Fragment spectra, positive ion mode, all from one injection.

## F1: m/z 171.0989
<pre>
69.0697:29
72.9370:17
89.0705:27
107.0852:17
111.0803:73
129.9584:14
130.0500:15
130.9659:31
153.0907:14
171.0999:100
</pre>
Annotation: Not annotated. RT = 10.7 min

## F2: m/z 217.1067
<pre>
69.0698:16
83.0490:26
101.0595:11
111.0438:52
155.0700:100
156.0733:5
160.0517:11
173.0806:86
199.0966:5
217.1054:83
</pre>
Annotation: Tentatively Lactone G (AA-DEG), O=C1CCCCC(=O)OCCOCCO1 (C10H16O5, [M+H]+). Confidence 0.66. RT = 10.7 min.
Possible structures (probability): Lactone G (AA-DEG), O=C1CCCCC(=O)OCCOCCO1 as [M+H]+ (0.66) | bis(2-hydroxyethyl) hexanedioate, O=C(CCCCC(=O)OCCO)OCCO as [M+H-H2O]+ (0.07) | 6-[2-(2-hydroxyethoxy)ethoxy]-6-oxohexanoic acid, O=C(O)CCCCC(=O)OCCOCCO as [M+H-H2O]+ (0.06) | something else (0.21)
Fragment ions: 217.1054 precursor | 199.0966 C10H15O4+ loss of H2O | 173.0806 C8H13O4+ loss of C2H4O | 155.0700 C8H11O3+ loss of C2H6O2 | 111.0438 C6H7O2+ | 101.0595 C5H9O2+ | 83.0490 C5H7O+ | 69.0698 C5H9+

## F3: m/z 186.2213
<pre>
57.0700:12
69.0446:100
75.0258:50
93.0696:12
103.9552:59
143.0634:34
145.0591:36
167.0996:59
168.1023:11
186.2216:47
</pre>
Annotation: Ion formula probably C12H28N+. A better scan would help confirm this. Much of the strong signal is not assigned to this ion. RT = 10.7 min

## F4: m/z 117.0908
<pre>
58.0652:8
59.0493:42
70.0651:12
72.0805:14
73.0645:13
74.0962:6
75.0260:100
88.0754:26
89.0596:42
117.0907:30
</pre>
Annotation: Precursor loses C2H4 to 89.0596. Small ions: 89.0596 C4H9O2+, 88.0754 C4H10NO+, 73.0645 C4H9O+, 72.0805 C4H10N+, 70.0651 C4H8N+, 59.0493 C3H7O+, 58.0652 C3H8N+. Often a marker: 89.0596 (polyethylene glycol unit); isomers are possible. RT = 10.7 min

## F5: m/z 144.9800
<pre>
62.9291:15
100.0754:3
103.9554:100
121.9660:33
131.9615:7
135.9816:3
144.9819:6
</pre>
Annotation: Reads as inorganic or metal-containing ion. Confidence 0.80. RT = 10.7 min

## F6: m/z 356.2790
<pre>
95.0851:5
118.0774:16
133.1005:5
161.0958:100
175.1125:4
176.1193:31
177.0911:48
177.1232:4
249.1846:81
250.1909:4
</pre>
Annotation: Tentatively 1,4-bis(2-tert-butylperoxypropan-2-yl)benzene, CC(C)(C)OOC(C)(C)c1ccc(C(C)(C)OOC(C)(C)C)cc1 (C20H34O4, [M+NH4]+). Confidence 0.56. RT = 10.8 min.
Possible structures for C20H34O4 [M+NH4]+ (probability): 1,4-bis(2-tert-butylperoxypropan-2-yl)benzene, CC(C)(C)OOC(C)(C)c1ccc(C(C)(C)OOC(C)(C)C)cc1 (0.56) | something else (0.44)
Fragment ions: 177.0911 C11H13O2+ | 176.1193 C12H16O+• | 161.0958 C11H13O+ | 133.1005 C10H13+ | 118.0774 C9H10+• | 95.0851 C7H11+

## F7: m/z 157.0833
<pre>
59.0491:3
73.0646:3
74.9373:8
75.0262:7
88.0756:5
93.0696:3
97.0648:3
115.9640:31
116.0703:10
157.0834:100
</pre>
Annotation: Ion formula probably C6H14NaO3+. This spectrum alone may not be enough to confirm it. RT = 10.8 min

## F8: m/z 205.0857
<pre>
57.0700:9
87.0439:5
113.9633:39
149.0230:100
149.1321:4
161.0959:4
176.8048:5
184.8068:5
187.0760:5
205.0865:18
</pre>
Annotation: Ion formula C12H13O3+; adduct and structure open. Confidence 1.00. RT = 10.8 min.
Possible structures for C12H14O4 [M+H-H2O]+ (probability): Diethyl phthalate, CCOC(=O)c1ccccc1C(=O)OCC (0.30) | Monobutyl phthalate, CCCCOC(=O)c1ccccc1C(=O)O (0.07) | something else (0.63)
Fragment ions: 205.0865 precursor | 187.0760 C12H11O2+ loss of H2O | 161.0959 C11H13O+ loss of CO2 | 149.0230 C8H5O3+ loss of C4H8 | 87.0439 C4H7O2+ | 57.0700 C4H9+

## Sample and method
Listed for the study as a whole: Bacteria, Fungi
MS platform: Q Exactive Plus
Method: reverse phase LC-MS/MS, Q Exactive Plus
Extract: 50% methanol soak
Material: wood shavings extract
Study: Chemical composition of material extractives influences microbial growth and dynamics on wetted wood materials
Keywords: metabolomics, built environment, wood
